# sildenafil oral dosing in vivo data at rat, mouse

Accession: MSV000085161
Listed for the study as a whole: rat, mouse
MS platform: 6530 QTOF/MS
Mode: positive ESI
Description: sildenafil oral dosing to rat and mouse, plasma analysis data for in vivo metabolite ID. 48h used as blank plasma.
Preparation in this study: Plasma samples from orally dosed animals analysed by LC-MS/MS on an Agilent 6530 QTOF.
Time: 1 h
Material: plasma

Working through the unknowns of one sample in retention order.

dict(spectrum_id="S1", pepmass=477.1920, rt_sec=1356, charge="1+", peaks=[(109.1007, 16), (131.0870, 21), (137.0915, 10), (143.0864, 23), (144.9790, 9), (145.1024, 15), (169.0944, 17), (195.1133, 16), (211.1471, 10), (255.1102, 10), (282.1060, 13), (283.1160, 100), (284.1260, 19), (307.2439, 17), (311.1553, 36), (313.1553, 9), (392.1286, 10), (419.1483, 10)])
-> C21H29N6O5S+; most likely C21H28N6O5S as [M+H]+. No structure assigned. A better scan would help confirm this. Estimated probability 0.71.

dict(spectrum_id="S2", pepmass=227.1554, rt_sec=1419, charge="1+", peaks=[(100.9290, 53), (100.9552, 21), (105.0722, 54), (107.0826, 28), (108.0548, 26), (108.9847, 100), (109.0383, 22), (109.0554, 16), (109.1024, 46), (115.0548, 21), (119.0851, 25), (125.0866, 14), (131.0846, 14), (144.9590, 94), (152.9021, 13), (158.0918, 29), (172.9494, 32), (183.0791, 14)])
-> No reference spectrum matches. Formula: undetermined. Fragments with one fitting formula: 119.0851 C9H11+, 115.0548 C9H7+.

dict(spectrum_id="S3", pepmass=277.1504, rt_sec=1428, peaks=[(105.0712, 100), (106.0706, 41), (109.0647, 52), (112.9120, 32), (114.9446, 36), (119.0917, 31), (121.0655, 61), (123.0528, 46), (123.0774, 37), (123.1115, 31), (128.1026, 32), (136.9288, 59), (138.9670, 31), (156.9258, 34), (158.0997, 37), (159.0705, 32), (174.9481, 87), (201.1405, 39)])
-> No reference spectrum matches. Formula: undetermined. Fragments with one fitting formula: 109.0647 C7H9O+.

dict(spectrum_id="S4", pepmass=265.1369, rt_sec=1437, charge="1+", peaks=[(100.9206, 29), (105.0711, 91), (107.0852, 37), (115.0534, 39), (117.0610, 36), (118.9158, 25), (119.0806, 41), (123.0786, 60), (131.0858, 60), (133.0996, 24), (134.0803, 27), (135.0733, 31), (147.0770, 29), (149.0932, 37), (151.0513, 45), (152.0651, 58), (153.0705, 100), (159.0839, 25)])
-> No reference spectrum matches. Formula: undetermined. Fragments with one fitting formula: 131.0858 C10H11+, 107.0852 C8H11+.

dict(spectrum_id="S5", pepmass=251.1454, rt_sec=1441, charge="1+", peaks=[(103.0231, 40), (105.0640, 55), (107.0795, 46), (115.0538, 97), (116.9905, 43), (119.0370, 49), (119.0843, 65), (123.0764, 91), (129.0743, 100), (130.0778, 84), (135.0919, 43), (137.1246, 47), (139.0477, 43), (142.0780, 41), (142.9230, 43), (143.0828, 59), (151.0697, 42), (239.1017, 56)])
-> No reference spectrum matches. Formula: undetermined.

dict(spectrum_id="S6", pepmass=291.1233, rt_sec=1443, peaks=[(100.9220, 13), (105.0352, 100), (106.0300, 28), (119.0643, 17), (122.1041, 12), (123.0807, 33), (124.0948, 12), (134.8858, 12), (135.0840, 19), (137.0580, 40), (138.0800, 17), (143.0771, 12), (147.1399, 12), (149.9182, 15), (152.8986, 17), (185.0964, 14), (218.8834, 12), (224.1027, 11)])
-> Best ion formula, uncertain: C16H19O5+. Some main peaks are unassigned, so the spectrum may be mixed.

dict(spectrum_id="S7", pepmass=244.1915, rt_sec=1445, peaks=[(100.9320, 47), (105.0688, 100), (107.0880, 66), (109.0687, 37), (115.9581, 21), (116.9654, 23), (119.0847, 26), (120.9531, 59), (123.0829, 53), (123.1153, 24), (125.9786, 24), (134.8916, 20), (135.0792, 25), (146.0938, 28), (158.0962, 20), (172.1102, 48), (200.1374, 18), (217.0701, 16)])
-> Best ion formula, uncertain: C13H26NO3+. Some main peaks are unassigned, so the spectrum may be mixed.

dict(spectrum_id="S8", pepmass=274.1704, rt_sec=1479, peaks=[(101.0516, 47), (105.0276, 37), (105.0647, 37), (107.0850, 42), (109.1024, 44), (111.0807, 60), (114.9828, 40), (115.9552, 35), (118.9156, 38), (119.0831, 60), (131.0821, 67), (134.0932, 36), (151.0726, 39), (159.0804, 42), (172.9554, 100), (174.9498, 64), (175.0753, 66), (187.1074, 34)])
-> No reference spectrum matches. Formula: undetermined.
